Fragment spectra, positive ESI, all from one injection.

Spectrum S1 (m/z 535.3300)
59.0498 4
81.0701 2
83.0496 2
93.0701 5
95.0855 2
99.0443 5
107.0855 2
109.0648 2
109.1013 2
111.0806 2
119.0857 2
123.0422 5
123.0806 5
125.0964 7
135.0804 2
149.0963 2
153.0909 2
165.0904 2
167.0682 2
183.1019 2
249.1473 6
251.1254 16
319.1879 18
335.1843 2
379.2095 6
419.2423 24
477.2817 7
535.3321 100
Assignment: Tentative composition C26H48NO10+. The selected precursor is its M+1 isotope peak. tR 3.5 min.

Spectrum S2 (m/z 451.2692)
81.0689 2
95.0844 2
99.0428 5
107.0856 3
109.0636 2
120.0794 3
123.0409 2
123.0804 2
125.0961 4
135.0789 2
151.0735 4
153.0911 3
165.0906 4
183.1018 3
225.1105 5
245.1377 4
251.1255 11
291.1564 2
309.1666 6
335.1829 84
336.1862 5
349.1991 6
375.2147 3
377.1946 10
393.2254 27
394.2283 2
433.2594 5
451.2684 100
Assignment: Tentative composition C25H39O7+. A better scan would help confirm this. tR 3.6 min.

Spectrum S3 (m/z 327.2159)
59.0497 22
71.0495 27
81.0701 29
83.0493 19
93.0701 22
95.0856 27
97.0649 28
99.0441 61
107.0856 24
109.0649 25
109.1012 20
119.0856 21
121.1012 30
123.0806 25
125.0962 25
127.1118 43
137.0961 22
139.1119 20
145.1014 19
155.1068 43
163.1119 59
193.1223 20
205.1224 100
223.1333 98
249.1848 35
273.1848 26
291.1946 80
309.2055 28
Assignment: Ion formula C18H31O5+; adduct and structure open. tR 3.6 min.
Fragment ions: m/z 59.0497 C3H7O+; m/z 71.0495 C4H7O+; m/z 81.0701 C6H9+; m/z 83.0493 C5H7O+; m/z 93.0701 C7H9+; m/z 95.0856 C7H11+; m/z 97.0649 C6H9O+; m/z 99.0441 C5H7O2+; m/z 107.0856 C8H11+; m/z 109.0649 C7H9O+; m/z 109.1012 C8H13+; m/z 119.0856 C9H11+; m/z 127.1118 C8H15O+; m/z 137.0961 C9H13O+ (C9H18O4 lost); m/z 139.1119 C9H15O+ (C9H16O4 lost); m/z 145.1014 C11H13+ (C7H18O5 lost); m/z 155.1068 C9H15O2+ (C9H16O3 lost); m/z 163.1119 C11H15O+ (C7H16O4 lost); m/z 193.1223 C12H17O2+ (C6H14O3 lost); m/z 223.1333 C13H19O3+ (C5H12O2 lost); m/z 249.1848 C16H25O2+ (C2H6O3 lost); m/z 273.1848 C18H25O2+ (3 H2O lost); m/z 291.1946 C18H27O3+ (2 H2O lost); m/z 309.2055 C18H29O4+ (H2O lost)

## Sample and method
Organism or sample type: Homo sapiens
Instrument: Q Exactive
Study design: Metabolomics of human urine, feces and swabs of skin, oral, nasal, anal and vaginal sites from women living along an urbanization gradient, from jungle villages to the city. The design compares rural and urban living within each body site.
Clinical group: healthy
Material: vagina
Method: C18 positive ESI, Q Exactive
Extract: ethanol-water (9:1)
Data set: Amerindians UrbanizationGradient
